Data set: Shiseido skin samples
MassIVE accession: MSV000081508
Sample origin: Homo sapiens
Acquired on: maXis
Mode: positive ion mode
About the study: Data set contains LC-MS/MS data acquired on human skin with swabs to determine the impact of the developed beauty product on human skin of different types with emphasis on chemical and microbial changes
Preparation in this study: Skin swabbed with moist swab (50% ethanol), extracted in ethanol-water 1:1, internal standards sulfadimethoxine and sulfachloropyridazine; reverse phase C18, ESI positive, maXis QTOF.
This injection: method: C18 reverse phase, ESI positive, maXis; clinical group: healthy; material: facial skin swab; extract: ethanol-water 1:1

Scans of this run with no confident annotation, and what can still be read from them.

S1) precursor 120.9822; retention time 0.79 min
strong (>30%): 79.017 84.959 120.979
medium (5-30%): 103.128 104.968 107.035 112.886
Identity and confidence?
Likely inorganic or metal-containing ion. A better scan would help confirm this.

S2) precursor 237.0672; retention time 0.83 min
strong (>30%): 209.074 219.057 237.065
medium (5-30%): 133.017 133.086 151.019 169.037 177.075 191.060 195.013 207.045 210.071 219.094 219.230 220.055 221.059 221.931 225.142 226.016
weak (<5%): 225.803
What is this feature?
Ion formula probably C14H9N2O2+. A better scan would help confirm this.

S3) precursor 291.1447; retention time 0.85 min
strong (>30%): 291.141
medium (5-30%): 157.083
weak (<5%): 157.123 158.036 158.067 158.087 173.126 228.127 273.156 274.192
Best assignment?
Ion formula probably C11H24NaO7+. Another ion of the same compound would help confirm this.
Peak assignments: 157.083 C6H14NaO3+; 291.141 precursor

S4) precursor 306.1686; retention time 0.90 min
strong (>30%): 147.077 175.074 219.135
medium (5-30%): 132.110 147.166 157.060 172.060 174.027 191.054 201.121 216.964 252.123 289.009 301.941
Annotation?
C12H24N3O6+; most likely C12H23N3O6 as [M+H]+. No structure assigned. Likely class: Polypeptides. A better scan would help confirm this.
Peak assignments: 147.077 C5H11N2O3+; 157.060 C6H9N2O3+; 172.060 C7H10NO4+; 219.135 C9H19N2O4+ (C3H5NO2 lost)
Chance of each structure for C12H23N3O6 [M+H]+: Ser-Ser-Leu, CC(C)CC(NC(=O)C(CO)NC(=O)C(N)CO)C(=O)O 0.28; Ser-Ser-Ile, CCC(C)C(NC(=O)C(CO)NC(=O)C(N)CO)C(=O)O 0.09; other 0.63

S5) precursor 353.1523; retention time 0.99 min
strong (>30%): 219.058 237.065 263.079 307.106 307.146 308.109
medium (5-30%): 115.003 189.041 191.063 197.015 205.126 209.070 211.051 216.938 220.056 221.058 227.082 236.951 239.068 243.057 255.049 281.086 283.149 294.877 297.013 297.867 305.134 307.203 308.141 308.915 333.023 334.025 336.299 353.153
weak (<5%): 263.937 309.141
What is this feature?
Ion formula probably C20H21N2O4+. A better scan would help confirm this.
Peak assignments: 115.003 C4H3O4+; 191.063 C13H7N2+; 209.070 C13H9N2O+; 211.051 C12H7N2O2+; 227.082 C13H11N2O2+; 237.065 C14H9N2O2+; 263.079 C16H11N2O2+ (C4H10O2 lost); 307.106 C18H15N2O3+ (C2H6O lost); 307.146 C19H19N2O2+ (CH2O2 lost); 353.153 precursor

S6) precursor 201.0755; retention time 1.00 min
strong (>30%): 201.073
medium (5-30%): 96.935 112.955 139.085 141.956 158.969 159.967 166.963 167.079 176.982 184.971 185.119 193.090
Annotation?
Likely inorganic or metal-containing ion. A better scan would help confirm this.

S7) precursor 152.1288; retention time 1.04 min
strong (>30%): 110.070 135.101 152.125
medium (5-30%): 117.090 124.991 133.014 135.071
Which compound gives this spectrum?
C6H18NO3+; most likely C6H14O3 as [M+NH4]+. No structure assigned. A better scan would help confirm this.
Peak assignments: 117.090 C6H13O2+ (H2O + NH3 lost); 135.101 C6H15O3+ (NH3 lost)
Chance of each structure for C6H14O3 [M+NH4]+: 2-(2-Ethoxyethoxy)ethanol, CCOCCOCCO 0.25; 1,1'-oxydi-2-propanol, CC(O)COCC(C)O 0.05; 3-(3-hydroxypropoxy)propan-1-ol, OCCCOCCCO 0.04; other 0.66

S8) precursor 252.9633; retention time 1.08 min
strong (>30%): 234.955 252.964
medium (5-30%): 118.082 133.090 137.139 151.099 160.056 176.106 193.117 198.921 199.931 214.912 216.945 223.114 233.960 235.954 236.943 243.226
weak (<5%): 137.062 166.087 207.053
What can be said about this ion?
Likely inorganic or metal-containing ion. A better scan would help confirm this.
